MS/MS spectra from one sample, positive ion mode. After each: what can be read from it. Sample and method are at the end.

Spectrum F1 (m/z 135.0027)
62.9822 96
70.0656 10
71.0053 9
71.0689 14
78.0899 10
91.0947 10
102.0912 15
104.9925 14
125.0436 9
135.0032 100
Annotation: Precursor loses CH2O to 104.9925. No confident formula. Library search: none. Observed at 0.2 min.

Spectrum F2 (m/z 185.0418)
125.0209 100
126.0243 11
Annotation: C6H10NaO5+; most likely C6H10O5 as [M+Na]+. No structure assigned. Observed at 0.2 min.
Candidates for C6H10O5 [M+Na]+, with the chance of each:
Meglutol, CC(O)(CC(=O)O)CC(=O)O (18%)
(1-acetyloxy-1-hydroxyethyl) acetate, CC(=O)OC(C)(O)OC(C)=O (10%)
other (72%)
Assigned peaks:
125.0209: C4H6NaO3+ (loss of C2H4O2)

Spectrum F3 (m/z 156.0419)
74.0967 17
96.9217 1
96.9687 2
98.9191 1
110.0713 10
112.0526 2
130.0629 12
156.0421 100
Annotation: Reads as inorganic or metal-containing ion. A better scan would help confirm this. Observed at 0.2 min.
